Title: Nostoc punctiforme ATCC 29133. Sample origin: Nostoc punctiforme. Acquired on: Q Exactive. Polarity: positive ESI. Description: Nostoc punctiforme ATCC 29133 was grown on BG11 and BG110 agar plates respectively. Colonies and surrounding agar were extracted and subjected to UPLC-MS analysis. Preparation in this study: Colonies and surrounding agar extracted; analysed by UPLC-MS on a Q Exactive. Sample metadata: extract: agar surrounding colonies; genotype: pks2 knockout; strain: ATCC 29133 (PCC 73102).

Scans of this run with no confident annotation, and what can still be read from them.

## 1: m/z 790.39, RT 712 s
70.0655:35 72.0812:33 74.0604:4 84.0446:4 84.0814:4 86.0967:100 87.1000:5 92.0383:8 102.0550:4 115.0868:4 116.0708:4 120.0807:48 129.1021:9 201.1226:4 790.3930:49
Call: Low-mass fragments fit 120.0807 C8H10N+, 86.0967 C5H12N+, 72.0812 C4H10N+, 70.0655 C4H8N+. No formula scored well. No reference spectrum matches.

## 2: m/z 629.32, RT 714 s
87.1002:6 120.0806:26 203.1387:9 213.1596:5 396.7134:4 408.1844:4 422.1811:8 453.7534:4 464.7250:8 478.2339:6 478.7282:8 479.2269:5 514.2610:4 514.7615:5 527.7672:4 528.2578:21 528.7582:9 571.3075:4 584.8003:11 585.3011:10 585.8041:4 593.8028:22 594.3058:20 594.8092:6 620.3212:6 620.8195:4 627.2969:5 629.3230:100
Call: Low-mass fragments fit 120.0806 C8H10N+. No formula scored well. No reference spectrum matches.

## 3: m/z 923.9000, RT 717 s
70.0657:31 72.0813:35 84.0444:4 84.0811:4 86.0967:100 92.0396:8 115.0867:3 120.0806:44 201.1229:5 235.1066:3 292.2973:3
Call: Low-mass fragments fit 120.0806 C8H10N+, 86.0967 C5H12N+, 72.0813 C4H10N+, 70.0657 C4H8N+. No formula scored well. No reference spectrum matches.

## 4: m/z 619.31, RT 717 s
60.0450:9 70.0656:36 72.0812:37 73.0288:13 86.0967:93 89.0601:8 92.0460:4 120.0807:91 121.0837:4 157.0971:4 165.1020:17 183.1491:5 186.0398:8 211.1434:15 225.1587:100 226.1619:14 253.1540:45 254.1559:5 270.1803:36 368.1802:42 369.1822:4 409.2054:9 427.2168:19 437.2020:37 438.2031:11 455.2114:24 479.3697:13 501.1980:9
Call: Low-mass fragments fit 120.0807 C8H10N+, 89.0601 C4H9O2+, 86.0967 C5H12N+, 73.0288 C3H5O2+, 72.0812 C4H10N+, 70.0656 C4H8N+, 60.0450 C2H6NO+. No formula scored well. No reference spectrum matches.

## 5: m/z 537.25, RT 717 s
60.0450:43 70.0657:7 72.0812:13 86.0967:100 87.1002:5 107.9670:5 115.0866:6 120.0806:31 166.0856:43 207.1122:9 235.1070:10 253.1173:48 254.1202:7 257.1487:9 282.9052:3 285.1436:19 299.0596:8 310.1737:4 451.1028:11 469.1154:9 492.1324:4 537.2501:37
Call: Low-mass fragments fit 120.0806 C8H10N+, 115.0866 C5H11N2O+, 86.0967 C5H12N+, 72.0812 C4H10N+, 70.0657 C4H8N+, 60.0450 C2H6NO+. No formula scored well. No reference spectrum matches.

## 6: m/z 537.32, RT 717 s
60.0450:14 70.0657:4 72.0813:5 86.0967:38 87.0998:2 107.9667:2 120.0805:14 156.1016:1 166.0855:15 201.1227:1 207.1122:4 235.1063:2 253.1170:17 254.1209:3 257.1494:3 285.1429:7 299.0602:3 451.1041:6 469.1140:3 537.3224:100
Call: Low-mass fragments fit 120.0805 C8H10N+, 86.0967 C5H12N+, 72.0813 C4H10N+, 70.0657 C4H8N+, 60.0450 C2H6NO+. No formula scored well. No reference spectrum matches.

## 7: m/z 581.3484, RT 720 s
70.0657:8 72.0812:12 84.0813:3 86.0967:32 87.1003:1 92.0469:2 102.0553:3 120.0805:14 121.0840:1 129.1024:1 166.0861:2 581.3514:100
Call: Low-mass fragments fit 120.0805 C8H10N+, 102.0553 C4H8NO2+, 86.0967 C5H12N+, 84.0813 C5H10N+, 72.0812 C4H10N+, 70.0657 C4H8N+. No formula scored well. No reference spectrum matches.

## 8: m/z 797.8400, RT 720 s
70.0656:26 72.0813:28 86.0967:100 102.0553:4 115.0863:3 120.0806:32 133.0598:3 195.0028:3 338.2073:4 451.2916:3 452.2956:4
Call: Low-mass fragments fit 120.0806 C8H10N+, 86.0967 C5H12N+, 72.0813 C4H10N+, 70.0656 C4H8N+. No formula scored well. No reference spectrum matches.

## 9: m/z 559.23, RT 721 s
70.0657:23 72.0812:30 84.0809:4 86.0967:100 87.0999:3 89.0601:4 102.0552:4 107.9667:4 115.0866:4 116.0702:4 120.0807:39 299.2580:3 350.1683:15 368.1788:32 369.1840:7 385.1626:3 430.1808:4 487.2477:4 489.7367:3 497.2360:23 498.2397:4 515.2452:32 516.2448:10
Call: Low-mass fragments fit 120.0807 C8H10N+, 86.0967 C5H12N+, 72.0812 C4H10N+, 70.0657 C4H8N+. No formula scored well. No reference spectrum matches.

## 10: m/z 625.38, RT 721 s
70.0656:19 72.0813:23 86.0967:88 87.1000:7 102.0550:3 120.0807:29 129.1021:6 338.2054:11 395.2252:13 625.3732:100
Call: Low-mass fragments fit 120.0807 C8H10N+, 86.0967 C5H12N+, 72.0813 C4H10N+, 70.0656 C4H8N+. No formula scored well. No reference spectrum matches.

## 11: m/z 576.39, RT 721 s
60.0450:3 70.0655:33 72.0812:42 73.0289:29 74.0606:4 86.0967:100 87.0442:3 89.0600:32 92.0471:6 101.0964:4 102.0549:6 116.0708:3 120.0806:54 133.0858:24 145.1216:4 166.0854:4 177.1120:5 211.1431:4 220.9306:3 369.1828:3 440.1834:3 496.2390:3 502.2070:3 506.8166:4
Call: Low-mass fragments fit 120.0806 C8H10N+, 102.0549 C4H8NO2+, 89.0600 C4H9O2+, 86.0967 C5H12N+, 73.0289 C3H5O2+, 72.0812 C4H10N+, 70.0655 C4H8N+. No formula scored well. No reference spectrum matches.

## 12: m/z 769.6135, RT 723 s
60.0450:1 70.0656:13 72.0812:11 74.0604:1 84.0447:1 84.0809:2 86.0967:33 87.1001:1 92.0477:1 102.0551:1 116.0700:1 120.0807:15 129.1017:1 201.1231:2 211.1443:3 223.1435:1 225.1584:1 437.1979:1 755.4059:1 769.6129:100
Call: Low-mass fragments fit 120.0807 C8H10N+, 86.0967 C5H12N+, 72.0812 C4H10N+, 70.0656 C4H8N+. No formula scored well. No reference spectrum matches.

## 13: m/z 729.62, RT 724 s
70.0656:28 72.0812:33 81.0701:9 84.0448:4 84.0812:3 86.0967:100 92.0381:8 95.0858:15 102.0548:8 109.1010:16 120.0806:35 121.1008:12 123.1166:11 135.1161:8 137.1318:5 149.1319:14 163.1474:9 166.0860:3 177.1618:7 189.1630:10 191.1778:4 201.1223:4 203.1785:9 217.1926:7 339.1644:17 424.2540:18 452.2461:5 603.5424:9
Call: Low-mass fragments fit 123.1166 C9H15+, 121.1008 C9H13+, 120.0806 C8H10N+, 109.1010 C8H13+, 102.0548 C4H8NO2+, 95.0858 C7H11+, 86.0967 C5H12N+, 81.0701 C6H9+, 72.0812 C4H10N+, 70.0656 C4H8N+. No formula scored well. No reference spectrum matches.

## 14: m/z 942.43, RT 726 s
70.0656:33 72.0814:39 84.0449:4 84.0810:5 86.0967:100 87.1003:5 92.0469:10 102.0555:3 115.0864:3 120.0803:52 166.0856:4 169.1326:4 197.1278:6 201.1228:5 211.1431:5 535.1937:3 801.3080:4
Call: Low-mass fragments fit 120.0803 C8H10N+, 86.0967 C5H12N+, 72.0814 C4H10N+, 70.0656 C4H8N+. No formula scored well. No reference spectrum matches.

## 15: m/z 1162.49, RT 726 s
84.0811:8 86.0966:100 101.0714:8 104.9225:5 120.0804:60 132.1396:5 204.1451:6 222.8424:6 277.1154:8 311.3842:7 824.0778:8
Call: Low-mass fragments fit 120.0804 C8H10N+, 101.0714 C4H9N2O+, 86.0966 C5H12N+, 84.0811 C5H10N+. No formula scored well. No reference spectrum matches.

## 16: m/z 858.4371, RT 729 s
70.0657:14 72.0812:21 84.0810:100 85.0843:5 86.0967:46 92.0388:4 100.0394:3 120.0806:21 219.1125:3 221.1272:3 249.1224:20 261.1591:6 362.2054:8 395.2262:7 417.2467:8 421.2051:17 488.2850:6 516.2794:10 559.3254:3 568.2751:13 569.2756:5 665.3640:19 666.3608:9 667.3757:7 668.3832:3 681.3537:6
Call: Low-mass fragments fit 120.0806 C8H10N+, 86.0967 C5H12N+, 84.0810 C5H10N+, 72.0812 C4H10N+, 70.0657 C4H8N+. No formula scored well. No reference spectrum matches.

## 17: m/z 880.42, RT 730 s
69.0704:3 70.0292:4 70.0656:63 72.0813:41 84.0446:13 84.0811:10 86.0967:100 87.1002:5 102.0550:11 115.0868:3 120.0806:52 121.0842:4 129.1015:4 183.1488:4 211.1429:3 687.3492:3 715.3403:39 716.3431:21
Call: Low-mass fragments fit 120.0806 C8H10N+, 102.0550 C4H8NO2+, 86.0967 C5H12N+, 84.0811 C5H10N+, 84.0446 C4H6NO+, 72.0813 C4H10N+, 70.0656 C4H8N+. No formula scored well. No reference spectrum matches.

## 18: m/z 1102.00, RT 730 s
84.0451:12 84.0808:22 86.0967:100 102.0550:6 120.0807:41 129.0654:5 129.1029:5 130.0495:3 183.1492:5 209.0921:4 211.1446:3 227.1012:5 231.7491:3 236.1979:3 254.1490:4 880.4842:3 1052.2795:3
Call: Low-mass fragments fit 129.1029 C6H13N2O+, 120.0807 C8H10N+, 102.0550 C4H8NO2+, 86.0967 C5H12N+, 84.0808 C5H10N+, 84.0451 C4H6NO+. No formula scored well. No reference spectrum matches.

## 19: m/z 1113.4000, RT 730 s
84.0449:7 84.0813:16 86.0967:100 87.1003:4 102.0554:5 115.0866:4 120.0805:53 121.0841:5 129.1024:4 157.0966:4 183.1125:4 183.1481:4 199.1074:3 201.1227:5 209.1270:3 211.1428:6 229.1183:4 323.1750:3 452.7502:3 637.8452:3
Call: Low-mass fragments fit 120.0805 C8H10N+, 86.0967 C5H12N+, 84.0813 C5H10N+, 84.0449 C4H6NO+. No formula scored well. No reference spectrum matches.
